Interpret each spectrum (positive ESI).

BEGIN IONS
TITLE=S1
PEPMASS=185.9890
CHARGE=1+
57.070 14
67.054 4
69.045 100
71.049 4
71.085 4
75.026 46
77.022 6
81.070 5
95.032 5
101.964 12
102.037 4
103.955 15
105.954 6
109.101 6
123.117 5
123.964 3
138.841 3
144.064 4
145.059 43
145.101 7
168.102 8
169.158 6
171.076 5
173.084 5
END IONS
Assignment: Unassigned. RT 10.8 min.

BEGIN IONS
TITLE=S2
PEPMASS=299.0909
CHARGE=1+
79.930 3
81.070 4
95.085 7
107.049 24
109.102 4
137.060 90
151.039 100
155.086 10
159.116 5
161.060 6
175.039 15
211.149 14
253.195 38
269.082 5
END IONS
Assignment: Tentatively Pterocarpin methylether, COc1ccc2c(c1)OCC1c3cc4c(cc3OC21)OCO4 or a related isomer (C17H14O5, [M+H]+). Class: Isoflavonoids. (p = 0.69). RT 10.8 min.
Annotated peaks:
- 269.082: C16H13O4+ (loss of CH2O)
- 175.039: C10H7O3+
- 161.060: C10H9O2+
- 155.086: C12H11+
- 151.039: C8H7O3+
- 137.060: C8H9O2+
- 107.049: C7H7O+
- 81.070: C6H9+
Chance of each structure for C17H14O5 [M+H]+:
- Pterocarpin methylether, COc1ccc2c(c1)OCC1c3cc4c(cc3OC21)OCO4 (0.12)
- COc1ccc2c(c1)C1COc3cc4c(cc3C1O2)OCO4 (0.06)
- COc1ccc2c(c1)OCC1c3ccc4c(c3OC21)OCO4 (0.04)
- not listed (0.78)

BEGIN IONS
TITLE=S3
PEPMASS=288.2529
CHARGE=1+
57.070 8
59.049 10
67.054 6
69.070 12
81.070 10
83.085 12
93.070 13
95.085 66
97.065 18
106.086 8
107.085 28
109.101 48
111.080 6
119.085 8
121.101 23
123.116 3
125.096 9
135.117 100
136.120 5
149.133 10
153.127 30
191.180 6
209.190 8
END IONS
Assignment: Ion C16H34NO3+, likely [M+NH4]+ of C16H30O3; structure open. (p = 0.87). RT 10.5 min.
Annotated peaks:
- 209.190: C14H25O+ (loss of C2H9NO2)
- 191.180: C14H23+ (loss of C2H11NO3)
- 153.127: C10H17O+
- 149.133: C11H17+
- 135.117: C10H15+
- 125.096: C8H13O+
- 121.101: C9H13+
- 119.085: C9H11+
- 111.080: C7H11O+
- 109.101: C8H13+
- 107.085: C8H11+
- 97.065: C6H9O+
- 95.085: C7H11+
- 93.070: C7H9+
- 83.085: C6H11+
- 81.070: C6H9+
- 69.070: C5H9+
- 67.054: C5H7+
- 59.049: C3H7O+
- 57.070: C4H9+
Chance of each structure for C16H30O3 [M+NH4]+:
- 7-(2-hydroxyethoxy)-2,4,7,9-tetramethyldec-5-yn-4-ol, CC(C)CC(C)(O)C#CC(C)(CC(C)C)OCCO (0.18)
- not listed (0.82)

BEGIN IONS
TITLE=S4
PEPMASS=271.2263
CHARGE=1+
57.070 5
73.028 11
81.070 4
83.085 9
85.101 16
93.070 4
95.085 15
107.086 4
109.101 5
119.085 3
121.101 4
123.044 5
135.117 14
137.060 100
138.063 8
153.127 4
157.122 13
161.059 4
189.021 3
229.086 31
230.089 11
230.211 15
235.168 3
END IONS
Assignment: Ion formula probably C16H31O3+. Another ion of the same compound would help confirm this. RT 10.5 min.

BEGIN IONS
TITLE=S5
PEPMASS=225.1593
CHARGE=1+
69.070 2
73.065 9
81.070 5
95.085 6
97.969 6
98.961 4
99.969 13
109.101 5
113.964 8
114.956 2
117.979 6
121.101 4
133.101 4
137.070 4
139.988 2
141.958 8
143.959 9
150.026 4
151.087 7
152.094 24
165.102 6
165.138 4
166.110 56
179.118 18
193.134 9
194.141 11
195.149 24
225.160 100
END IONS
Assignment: Ion C12H21N2O2+, likely [M+H]+ of C12H20N2O2; structure open. (p = 0.78). RT 10.2 min.
Annotated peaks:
- 225.160: precursor
- 195.149: C11H19N2O+ (loss of CH2O)
- 194.141: C11H18N2O+•
- 193.134: C11H17N2O+ (loss of CH4O)
- 179.118: C10H15N2O+ (loss of C2H6O)
- 166.110: C9H14N2O+•
- 165.138: C10H17N2+ (loss of C2H4O2)
- 165.102: C9H13N2O+ (loss of C3H8O)
- 152.094: C8H12N2O+•
- 151.087: C8H11N2O+ (loss of C4H10O)
- 137.070: C7H9N2O+ (loss of C5H12O)
- 133.101: C10H13+ (loss of C2H8N2O2)
- 121.101: C9H13+
- 109.101: C8H13+
- 95.085: C7H11+
- 81.070: C6H9+
- 73.065: C4H9O+
Chance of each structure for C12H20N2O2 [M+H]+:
- Aspergillic acid, CCC(C)c1cnc(CC(C)C)c(=O)n1O (0.14)
- not listed (0.86)

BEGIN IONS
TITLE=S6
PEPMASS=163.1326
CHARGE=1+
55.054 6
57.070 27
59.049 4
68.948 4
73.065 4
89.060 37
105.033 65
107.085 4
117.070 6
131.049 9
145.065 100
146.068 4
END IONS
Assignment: Ion C8H19O3+, likely [M+H]+ of C8H18O3; structure open. Much of the strong signal is not assigned to this ion. RT 11.3 min.

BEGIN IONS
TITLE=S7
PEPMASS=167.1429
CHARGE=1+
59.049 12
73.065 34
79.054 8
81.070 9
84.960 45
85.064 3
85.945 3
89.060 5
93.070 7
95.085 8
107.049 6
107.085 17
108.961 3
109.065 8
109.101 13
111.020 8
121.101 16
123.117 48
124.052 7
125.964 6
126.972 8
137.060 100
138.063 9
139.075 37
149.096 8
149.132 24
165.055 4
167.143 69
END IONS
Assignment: Ion C11H19O+, likely [M+H]+ of C11H18O; structure open. RT 10.0 min.

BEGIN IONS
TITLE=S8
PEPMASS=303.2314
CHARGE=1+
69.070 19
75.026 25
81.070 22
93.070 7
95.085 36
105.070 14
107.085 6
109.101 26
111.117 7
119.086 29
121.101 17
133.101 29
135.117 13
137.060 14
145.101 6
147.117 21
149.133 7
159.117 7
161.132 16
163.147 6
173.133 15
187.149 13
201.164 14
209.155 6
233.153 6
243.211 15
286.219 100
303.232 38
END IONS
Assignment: Ion formula C20H31O2+; adduct and structure open. (p = 1.00). RT 10.3 min.
Annotated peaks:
- 303.232: precursor
- 243.211: C18H27+ (loss of C2H4O2)
- 233.153: C15H21O2+ (loss of C5H10)
- 201.164: C15H21+
- 173.133: C13H17+
- 163.147: C12H19+
- 161.132: C12H17+
- 159.117: C12H15+
- 149.133: C11H17+
- 147.117: C11H15+
- 145.101: C11H13+
- 137.060: C8H9O2+
- 135.117: C10H15+
- 133.101: C10H13+
- 121.101: C9H13+
- 119.086: C9H11+
- 111.117: C8H15+
- 109.101: C8H13+
- 107.085: C8H11+
- 105.070: C8H9+
- 95.085: C7H11+
- 93.070: C7H9+
- 81.070: C6H9+
- 69.070: C5H9+

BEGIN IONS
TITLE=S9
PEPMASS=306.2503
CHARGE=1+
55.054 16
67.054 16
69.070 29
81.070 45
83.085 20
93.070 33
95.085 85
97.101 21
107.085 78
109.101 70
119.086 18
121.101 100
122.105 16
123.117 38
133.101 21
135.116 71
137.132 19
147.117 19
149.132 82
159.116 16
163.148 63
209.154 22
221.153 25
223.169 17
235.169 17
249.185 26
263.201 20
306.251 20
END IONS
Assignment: Low-mass fragments fit 137.132 C10H17+, 123.117 C9H15+, 109.101 C8H13+, 97.101 C7H13+, 95.085 C7H11+, 93.070 C7H9+, 83.085 C6H11+, 81.070 C6H9+, 69.070 C5H9+, 67.054 C5H7+, 55.054 C4H7+. RT 10.1 min.

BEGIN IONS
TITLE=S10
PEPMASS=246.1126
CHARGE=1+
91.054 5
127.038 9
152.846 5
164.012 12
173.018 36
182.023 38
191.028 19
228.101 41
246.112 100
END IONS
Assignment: Ion formula probably C14H16NO3+. RT 10.0 min.

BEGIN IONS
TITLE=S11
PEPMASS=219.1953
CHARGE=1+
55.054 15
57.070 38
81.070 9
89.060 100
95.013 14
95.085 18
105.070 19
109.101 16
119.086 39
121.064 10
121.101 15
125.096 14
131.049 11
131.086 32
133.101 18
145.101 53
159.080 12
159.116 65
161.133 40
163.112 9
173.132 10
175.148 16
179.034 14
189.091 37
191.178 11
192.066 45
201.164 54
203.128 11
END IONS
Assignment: Ion C12H27O3+, likely [M+H]+ of C12H26O3; structure open. RT 10.0 min.

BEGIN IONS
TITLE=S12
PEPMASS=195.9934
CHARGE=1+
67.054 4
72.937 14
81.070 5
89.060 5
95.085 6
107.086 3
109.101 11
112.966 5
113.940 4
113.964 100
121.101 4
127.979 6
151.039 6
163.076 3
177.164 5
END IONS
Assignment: No confident match or formula. RT 10.2 min.

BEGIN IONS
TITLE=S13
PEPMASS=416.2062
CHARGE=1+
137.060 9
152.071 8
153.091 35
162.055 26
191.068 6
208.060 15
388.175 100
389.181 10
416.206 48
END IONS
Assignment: Neutral losses: C2H4 to 388.175. Formula candidates: C23H30NO6+, score 0.86. Assuming C23H30NO6+: assigned ions: 388.175 C21H26NO6+, 208.060 C10H10NO4+, 162.055 C9H8NO2+, 153.091 C9H13O2+, 152.071 C8H10NO2+, 137.060 C8H9O2+. RT 10.1 min.

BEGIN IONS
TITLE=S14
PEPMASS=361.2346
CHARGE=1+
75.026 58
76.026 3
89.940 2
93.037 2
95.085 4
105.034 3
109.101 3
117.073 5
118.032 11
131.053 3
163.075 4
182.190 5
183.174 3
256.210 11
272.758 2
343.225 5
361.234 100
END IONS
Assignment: Ion formula probably C22H33O4+. This scan alone may not settle the call. RT 10.5 min.

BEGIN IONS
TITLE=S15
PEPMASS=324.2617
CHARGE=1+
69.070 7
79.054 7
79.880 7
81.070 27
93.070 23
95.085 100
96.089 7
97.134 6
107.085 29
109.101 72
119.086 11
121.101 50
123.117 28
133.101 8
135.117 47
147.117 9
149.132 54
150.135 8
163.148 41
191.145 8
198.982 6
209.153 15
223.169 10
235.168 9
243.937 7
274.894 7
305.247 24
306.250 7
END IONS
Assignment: Low-mass fragments fit 123.117 C9H15+, 121.101 C9H13+, 119.086 C9H11+, 109.101 C8H13+, 107.085 C8H11+, 95.085 C7H11+, 93.070 C7H9+, 81.070 C6H9+, 79.054 C6H7+, 69.070 C5H9+. RT 11.0 min.

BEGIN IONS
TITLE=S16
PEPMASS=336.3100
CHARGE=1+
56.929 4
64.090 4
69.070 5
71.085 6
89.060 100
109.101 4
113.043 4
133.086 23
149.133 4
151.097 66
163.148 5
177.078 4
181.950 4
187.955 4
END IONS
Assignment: [M+NH4]+ of C18H38O4; probably Triethylene Glycol Monododecyl Ether, CCCCCCCCCCCCOCCOCCOCCO or a near isomer. (p = 0.75). RT 11.1 min.
Annotated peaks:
- 163.148: C12H19+
- 151.097: C6H15O4+
- 109.101: C8H13+
- 71.085: C5H11+
- 69.070: C5H9+
Chance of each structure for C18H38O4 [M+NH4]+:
- Triethylene Glycol Monododecyl Ether, CCCCCCCCCCCCOCCOCCOCCO (0.75)
- 2-[2-[2-(10-methylundecoxy)ethoxy]ethoxy]ethanol, CC(C)CCCCCCCCCOCCOCCOCCO (0.03)
- not listed (0.22)

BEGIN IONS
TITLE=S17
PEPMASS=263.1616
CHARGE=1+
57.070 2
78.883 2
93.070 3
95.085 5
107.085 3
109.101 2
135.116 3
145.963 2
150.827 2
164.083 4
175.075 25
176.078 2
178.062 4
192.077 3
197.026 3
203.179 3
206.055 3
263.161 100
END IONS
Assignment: Ion formula C14H24NaO3+; adduct and structure open. Another ion of the same compound would help confirm this. RT 10.0 min.

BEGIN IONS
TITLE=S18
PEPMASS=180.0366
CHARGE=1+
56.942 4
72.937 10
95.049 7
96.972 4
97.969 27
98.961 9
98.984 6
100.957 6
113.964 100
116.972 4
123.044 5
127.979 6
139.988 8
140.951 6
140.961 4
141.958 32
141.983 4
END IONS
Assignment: Likely inorganic or metal-containing ion. (p = 0.80). RT 11.0 min.

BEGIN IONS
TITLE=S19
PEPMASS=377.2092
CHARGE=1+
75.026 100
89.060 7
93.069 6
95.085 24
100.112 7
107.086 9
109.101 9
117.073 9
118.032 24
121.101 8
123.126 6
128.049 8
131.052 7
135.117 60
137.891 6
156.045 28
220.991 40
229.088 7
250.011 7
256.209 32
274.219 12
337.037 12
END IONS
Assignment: Ion formula probably C20H34KO4+. Another ion of the same compound would help confirm this. Much of the strong signal is not assigned to this ion. RT 10.6 min.

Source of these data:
Organisms in the study include: Bacteria, Fungi
MS platform: Q Exactive Plus
Study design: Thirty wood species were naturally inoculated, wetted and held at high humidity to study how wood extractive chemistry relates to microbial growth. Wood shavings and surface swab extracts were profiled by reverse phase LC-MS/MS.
Method: reverse phase LC-MS/MS, Q Exactive Plus
Extract: 50% methanol soak
Material: wood shavings extract
Data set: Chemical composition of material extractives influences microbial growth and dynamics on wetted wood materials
Tags: metabolomics, built environment, wood
